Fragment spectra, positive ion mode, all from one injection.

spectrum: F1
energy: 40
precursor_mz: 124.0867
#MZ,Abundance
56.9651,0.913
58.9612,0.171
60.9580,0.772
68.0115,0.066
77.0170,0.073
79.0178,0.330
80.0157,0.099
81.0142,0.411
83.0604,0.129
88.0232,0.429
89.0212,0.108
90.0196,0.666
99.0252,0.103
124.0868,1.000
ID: The ion is C6H10N3+. May be an in-source fragment. Some main peaks are unassigned, so the spectrum may be mixed. RT = 10.8 min

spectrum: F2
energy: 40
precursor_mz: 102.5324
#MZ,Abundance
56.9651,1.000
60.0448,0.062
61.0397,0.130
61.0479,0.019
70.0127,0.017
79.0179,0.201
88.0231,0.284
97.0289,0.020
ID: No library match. No formula scored well. The spectrum may be mixed. RT = 10.8 min

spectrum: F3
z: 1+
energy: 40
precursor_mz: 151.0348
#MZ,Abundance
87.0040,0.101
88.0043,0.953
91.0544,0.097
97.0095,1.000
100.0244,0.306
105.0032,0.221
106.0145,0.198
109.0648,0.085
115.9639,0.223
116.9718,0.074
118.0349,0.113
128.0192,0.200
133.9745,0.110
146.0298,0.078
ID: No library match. No formula scored well. Neutral losses: CH3NO to 106.0145. RT = 10.8 min

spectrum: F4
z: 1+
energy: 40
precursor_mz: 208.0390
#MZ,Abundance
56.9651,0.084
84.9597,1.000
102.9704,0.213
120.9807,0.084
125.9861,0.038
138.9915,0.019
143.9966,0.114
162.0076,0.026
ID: Likely inorganic or metal-containing ion. RT = 10.8 min

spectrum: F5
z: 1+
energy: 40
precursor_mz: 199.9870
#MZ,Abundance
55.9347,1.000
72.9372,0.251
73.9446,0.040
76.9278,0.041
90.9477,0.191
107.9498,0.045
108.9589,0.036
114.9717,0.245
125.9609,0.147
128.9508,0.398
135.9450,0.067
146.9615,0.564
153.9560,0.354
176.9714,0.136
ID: Likely inorganic or metal-containing ion. RT = 10.8 min

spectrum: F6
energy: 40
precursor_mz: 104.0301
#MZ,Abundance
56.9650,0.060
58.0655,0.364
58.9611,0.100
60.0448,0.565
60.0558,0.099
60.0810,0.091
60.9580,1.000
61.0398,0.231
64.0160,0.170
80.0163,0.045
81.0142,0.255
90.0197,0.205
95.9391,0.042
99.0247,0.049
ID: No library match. No formula scored well. RT = 10.8 min

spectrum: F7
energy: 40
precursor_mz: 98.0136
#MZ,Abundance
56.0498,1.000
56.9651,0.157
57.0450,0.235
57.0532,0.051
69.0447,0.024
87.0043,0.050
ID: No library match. No formula scored well. The spectrum may be mixed. RT = 10.8 min

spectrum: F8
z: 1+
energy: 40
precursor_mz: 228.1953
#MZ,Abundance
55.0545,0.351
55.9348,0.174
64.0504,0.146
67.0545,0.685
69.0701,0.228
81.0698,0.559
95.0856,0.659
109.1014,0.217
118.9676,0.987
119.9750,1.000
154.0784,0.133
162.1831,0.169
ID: Best ion formula, uncertain: C13H26NO2+. RT = 10.9 min.
Peak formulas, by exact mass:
m/z 55.0545 C4H7+
m/z 67.0545 C5H7+
m/z 69.0701 C5H9+
m/z 81.0698 C6H9+
m/z 95.0856 C7H11+
m/z 109.1014 C8H13+

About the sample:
Source: Canis lupus familiaris
MS platform: Thermo Q Exactive Orbitrap
Material: serum
Run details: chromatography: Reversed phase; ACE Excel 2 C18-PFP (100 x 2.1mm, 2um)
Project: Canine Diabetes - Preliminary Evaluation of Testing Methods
